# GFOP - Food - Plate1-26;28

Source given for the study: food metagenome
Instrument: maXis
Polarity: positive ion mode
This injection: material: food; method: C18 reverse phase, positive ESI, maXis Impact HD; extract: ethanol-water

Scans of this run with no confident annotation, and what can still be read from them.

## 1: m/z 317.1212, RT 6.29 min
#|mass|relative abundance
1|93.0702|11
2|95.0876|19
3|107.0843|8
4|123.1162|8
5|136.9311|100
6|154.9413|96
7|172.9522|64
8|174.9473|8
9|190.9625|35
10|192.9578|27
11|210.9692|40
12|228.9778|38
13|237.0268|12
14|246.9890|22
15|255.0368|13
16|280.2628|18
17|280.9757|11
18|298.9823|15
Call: Small ions: 123.1162 C9H15+, 93.0702 C7H9+. No formula scored well. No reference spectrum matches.

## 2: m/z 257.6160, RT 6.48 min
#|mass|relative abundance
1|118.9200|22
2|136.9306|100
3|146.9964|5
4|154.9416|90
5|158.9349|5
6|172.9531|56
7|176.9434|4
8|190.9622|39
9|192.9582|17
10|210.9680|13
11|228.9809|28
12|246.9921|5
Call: Likely inorganic or metal-containing ion.

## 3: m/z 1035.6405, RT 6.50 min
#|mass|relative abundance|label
1|104.1069|7|C5H14NO+
2|184.0734|13|C5H15NO4P+
3|518.3244|100|C26H49NO7P+
4|519.3276|28|
5|520.3300|5|
6|1035.6414|19|C52H97N2O14P2+ precursor
Call: Tentatively the lipid LPC 18:3 (C26H48NO7P, [2M+H]+). This ion alone may not settle the call.

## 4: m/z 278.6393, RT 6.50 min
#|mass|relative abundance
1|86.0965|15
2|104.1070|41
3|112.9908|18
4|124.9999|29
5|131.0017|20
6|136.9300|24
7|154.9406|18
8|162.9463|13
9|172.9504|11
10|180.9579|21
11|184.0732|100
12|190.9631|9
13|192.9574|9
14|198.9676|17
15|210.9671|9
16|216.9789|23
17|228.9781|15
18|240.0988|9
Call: No formula scored well. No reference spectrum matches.

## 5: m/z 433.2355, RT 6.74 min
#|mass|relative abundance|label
1|93.0697|13|C7H9+
2|95.0854|22|C7H11+
3|98.9842|47|H4O4P+
4|107.0846|15|C8H11+
5|109.1013|20|C8H13+
6|121.1001|25|
7|131.0835|12|
8|135.1177|27|C10H15+
9|147.1157|15|
10|149.1322|17|C11H17+
11|155.0108|26|C3H8O5P+
12|163.1505|13|
13|173.0207|15|C3H10O6P+
14|173.1319|16|C13H17+
15|261.2218|58|C18H29O+ (C3H9O6P lost)
16|262.2252|13|
17|335.2587|100|C21H35O3+ (H3PO4 lost)
18|336.2603|19|
Call: C21H38O7P+; most likely C21H37O7P as [M+H]+. No structure assigned. Class: Glycerophospholipids.

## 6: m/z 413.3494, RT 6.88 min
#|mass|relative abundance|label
1|88.0395|9|C3H6NO2+
2|109.0988|5|
3|112.0871|5|C5H10N3+
4|115.0868|6|C5H11N2O+
5|116.0711|23|C5H10NO2+
6|121.1017|6|C9H13+
7|152.0405|7|
8|158.0927|43|C6H12N3O2+
9|175.1187|32|C6H15N4O2+
10|184.0730|7|
11|261.2219|7|
12|348.2490|8|
13|353.3142|4|
14|354.3029|26|
15|355.2993|5|
16|396.3202|13|
17|397.3260|4|
18|413.3490|100|C22H45N4O3+ precursor
Call: Tentatively C16:0 N-Acyl Arginine, CCCCCCCCCCCCCCCC(=O)NC(CCCN=C(N)N)C(=O)O or a related isomer (C22H44N4O3, [M+H]+). Class: Carboxylic acids and derivatives.
Candidates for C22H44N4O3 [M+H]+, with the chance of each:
  0.67 C16:0 N-Acyl Arginine, CCCCCCCCCCCCCCCC(=O)NC(CCCN=C(N)N)C(=O)O
  0.33 not listed

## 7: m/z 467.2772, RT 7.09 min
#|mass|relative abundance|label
1|95.0854|6|C7H11+
2|98.9854|10|
3|109.1023|5|
4|155.0104|100|C3H8O5P+
5|184.0750|22|
6|239.2345|5|
7|313.2747|87|C19H37O3+ (C3H7O5P lost)
8|314.2794|21|
9|315.2795|4|
10|449.2636|7|
Call: Tentative composition C22H44O8P+. This ion alone may not settle the call.

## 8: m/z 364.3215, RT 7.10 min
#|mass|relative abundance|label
1|79.0549|6|C6H7+
2|81.0706|7|C6H9+
3|93.0698|8|C7H9+
4|95.0845|11|
5|107.0855|6|C8H11+
6|109.1018|7|C8H13+
7|121.1020|8|C9H13+
8|135.1171|5|C10H15+
9|149.1328|6|C11H17+
10|304.2635|26|C20H34NO+ (C3H8O lost)
11|305.2470|100|C20H33O2+ (C3H9N lost)
12|306.2513|18|
13|364.3208|24|C23H42NO2+ precursor
Call: C23H42NO2+; most likely C23H42NO2 as [M]+. No structure assigned. Class: Organonitrogen compounds.

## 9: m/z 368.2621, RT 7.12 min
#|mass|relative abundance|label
1|108.0481|12|C3H10NOS+
2|304.2632|100|C20H34NO+ (CH4OS lost)
3|305.2654|14|
Call: Tentative composition C21H38NO2S+.

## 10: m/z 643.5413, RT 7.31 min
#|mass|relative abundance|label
1|121.1022|8|
2|135.1171|5|C10H15+
3|163.1500|5|
4|184.0753|5|C12H10NO+
5|200.1647|5|C11H22NO2+
6|214.1822|5|
7|243.2105|8|C18H27+
8|261.2208|14|C18H29O+
9|304.2630|15|C20H34NO+
10|305.2493|9|
11|317.2067|5|
12|318.2129|8|
13|319.2179|6|C22H27N2+
14|320.2554|6|
15|322.2737|100|C20H36NO2+
16|323.2787|25|
17|344.2574|11|C22H34NO2+
18|345.2590|10|C26H33+
Call: Tentative composition C40H71N2O4+.

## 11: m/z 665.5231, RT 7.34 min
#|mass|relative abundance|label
1|184.0732|26|C10H11NNaO+
2|344.2561|100|C20H35NNaO2+
3|345.2610|25|
4|622.0272|14|
Call: C40H70N2NaO4+; most likely C20H35NO2 as [2M+Na]+. No structure assigned. This ion alone may not settle the call.

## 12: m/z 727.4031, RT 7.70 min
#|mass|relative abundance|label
1|109.1014|8|C8H13+
2|155.1065|8|C9H15O2+
3|173.1173|5|C9H17O3+
4|184.0726|12|C9H12O4+•
5|239.2380|6|C16H31O+
6|313.2738|5|C19H37O3+
7|467.3736|100|C28H51O5+
8|468.3760|32|
9|469.3787|5|
Call: Probably PI 25:1;O, C34H63O14P, as [M+H]+.

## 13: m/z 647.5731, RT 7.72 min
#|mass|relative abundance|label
1|184.0739|9|
2|307.2661|10|
3|321.2390|4|
4|324.2905|100|C20H38NO2+
5|325.2915|22|
6|346.2729|13|C22H36NO2+
7|347.2810|6|
Call: Tentative composition C40H75N2O4+.

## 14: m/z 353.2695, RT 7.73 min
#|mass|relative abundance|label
1|93.0696|22|C7H9+
2|95.0859|38|C7H11+
3|107.0858|36|C8H11+
4|109.1017|26|C8H13+
5|119.0855|22|C9H11+
6|121.1007|52|C9H13+
7|123.1166|16|C9H15+
8|131.0851|20|C10H11+
9|133.1008|25|C10H13+
10|135.1161|35|C10H15+
11|145.1015|24|C11H13+
12|147.1166|23|C11H15+
13|149.1330|42|C11H17+
14|161.1338|24|
15|243.2099|27|C18H27+ (C3H10O4 lost)
16|249.1846|100|C16H25O2+ (C5H12O2 lost)
17|250.1886|20|
18|261.2221|97|C18H29O+ (C3H8O3 lost)
Call: Probably MG 18:3, C21H36O4, as [M+H]+.

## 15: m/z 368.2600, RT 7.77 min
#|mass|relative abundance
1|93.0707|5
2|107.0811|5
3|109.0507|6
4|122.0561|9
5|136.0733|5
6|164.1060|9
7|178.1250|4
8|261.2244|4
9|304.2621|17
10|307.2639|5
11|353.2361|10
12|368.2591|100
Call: Small ions: 109.0507 C4H5N4+, 107.0811 C3H11N2O2+. No formula scored well. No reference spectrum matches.

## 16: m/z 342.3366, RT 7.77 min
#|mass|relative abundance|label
1|282.2797|16|C18H36NO+ (C3H8O lost)
2|283.2638|100|C18H35O2+ (C3H9N lost)
3|284.2658|17|
4|342.3354|7|C21H44NO2+ precursor
Call: [M]+ of C21H44NO2; probably hexadecanoylcholine, CCCCCCCCCCCCCCCC(=O)OCC[N+](C)(C)C or a near isomer.
Candidates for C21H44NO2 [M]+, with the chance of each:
  0.73 hexadecanoylcholine, CCCCCCCCCCCCCCCC(=O)OCC[N+](C)(C)C
  0.27 not listed

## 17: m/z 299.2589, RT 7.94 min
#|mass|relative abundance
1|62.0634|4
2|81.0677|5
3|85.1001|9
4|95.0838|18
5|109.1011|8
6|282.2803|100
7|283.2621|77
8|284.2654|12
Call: Composition C18H35O3+; not identified further. A better scan would help confirm this. Much of the strong signal is not assigned to this ion.

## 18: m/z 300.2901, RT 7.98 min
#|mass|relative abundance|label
1|62.0614|10|
2|71.0869|6|
3|81.0706|7|C6H9+
4|83.0854|4|C6H11+
5|85.1017|9|C6H13+
6|95.0852|22|C7H11+
7|109.1011|13|C8H13+ (C10H25NO2 lost)
8|123.1179|4|
9|282.2792|100|C18H36NO+ (H2O lost)
10|283.2645|68|
11|284.2685|12|
12|300.2897|7|C18H38NO2+ precursor
Call: [M+H]+ of C18H37NO2; probably Palmitoylethanolamide, CCCCCCCCCCCCCCCC(=O)NCCO or a near isomer. Class: Organonitrogen compounds.
Candidates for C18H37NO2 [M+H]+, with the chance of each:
  0.74 Palmitoylethanolamide, CCCCCCCCCCCCCCCC(=O)NCCO
  0.04 2-aminoethyl hexadecanoate, CCCCCCCCCCCCCCCC(=O)OCCN
  0.22 not listed

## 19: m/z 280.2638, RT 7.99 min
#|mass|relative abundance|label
1|81.0704|51|C6H9+ (C12H25NO lost)
2|83.0854|27|C6H11+ (C12H23NO lost)
3|93.0704|27|C7H9+ (C11H25NO lost)
4|95.0851|100|C7H11+ (C11H23NO lost)
5|97.1007|26|C7H13+ (C11H21NO lost)
6|105.0684|23|
7|107.0855|27|C8H11+ (C10H23NO lost)
8|109.1013|77|C8H13+ (C10H21NO lost)
9|119.0859|31|C9H11+ (C9H23NO lost)
10|121.1030|21|
11|123.1171|32|C9H15+ (C9H19NO lost)
12|133.1008|48|C10H13+ (C8H21NO lost)
13|135.1167|30|C10H15+ (C8H19NO lost)
14|137.0960|22|C9H13O+ (C9H21N lost)
15|147.1169|47|C11H15+ (C7H19NO lost)
16|175.1501|25|
17|245.2271|30|C18H29+ (H2O + NH3 lost)
18|263.2375|32|C18H31O+ (NH3 lost)
Call: Tentatively the lipid FA 18:2 amide (C18H33NO, [M+H]+).

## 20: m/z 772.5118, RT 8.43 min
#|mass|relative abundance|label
1|147.1150|11|
2|161.1313|16|
3|184.0739|100|C5H15NO4P+
4|259.2045|26|
5|277.2151|12|C18H29O2+
6|333.2414|12|C21H33O3+
7|335.2594|38|C21H35O3+
8|337.2718|27|
9|338.2702|17|C20H36NO3+
10|351.2537|13|C21H35O4+
11|571.4397|12|C39H57NO2+•
12|593.4583|11|C39H61O4+ (C2H14NO6P lost)
13|611.4692|73|C39H63O5+ (C2H12NO5P lost)
14|612.4730|29|
15|613.4853|21|C39H65O5+ (C2H10NO5P lost)
16|629.4779|29|
17|630.4817|19|
18|631.4906|18|
Call: Tentative composition C41H75NO10P+. Class: Glycerophospholipids.

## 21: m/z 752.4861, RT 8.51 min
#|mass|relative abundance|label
1|184.0738|6|C5H15NO4P+
2|259.2060|8|C18H27O+
3|304.2650|4|
4|315.2321|11|C21H31O2+
5|335.2581|4|C21H35O3+
6|593.4570|100|C39H61O4+ (C2H10NO5P lost)
7|594.4600|43|
8|595.4635|11|
Call: Tentative composition C41H71NO9P+.

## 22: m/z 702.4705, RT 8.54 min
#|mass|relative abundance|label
1|184.0728|100|C5H15NO4P+
2|185.0786|6|
3|699.4467|8|
4|702.4696|17|C37H69NO9P+ precursor
Call: Tentative composition C37H69NO9P+.

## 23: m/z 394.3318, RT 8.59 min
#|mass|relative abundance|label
1|81.0703|9|C6H9+
2|84.0815|9|C5H10N+
3|86.0962|62|C5H12N+
4|95.0827|8|
5|109.1024|10|
6|110.0591|5|C6H8NO+
7|121.1002|8|C9H13+
8|123.1162|5|C9H15+
9|130.0860|49|C6H12NO2+
10|132.1019|100|C6H14NO2+
11|133.1034|12|
12|140.0675|6|
13|149.1341|5|
14|155.0104|5|
15|184.0725|11|
16|318.2794|5|C21H36NO+ (C3H8O2 lost)
17|348.2920|11|
18|366.3029|8|
Call: Probably FA 18:2 amide of leucine, C24H43NO3, as [M+H]+.

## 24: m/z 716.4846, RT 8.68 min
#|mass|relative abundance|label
1|184.0732|100|C5H15NO4P+
2|185.0753|5|
3|555.4453|11|
4|713.4550|5|
5|716.4879|21|C38H71NO9P+ precursor
Call: Tentatively the lipid PS O-32:3 (C38H70NO9P, [M+H]+).

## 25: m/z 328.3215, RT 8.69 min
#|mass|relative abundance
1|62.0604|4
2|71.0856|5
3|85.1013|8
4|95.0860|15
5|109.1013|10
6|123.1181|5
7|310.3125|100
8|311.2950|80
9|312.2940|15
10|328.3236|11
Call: Composition C20H42NO2+; not identified further.
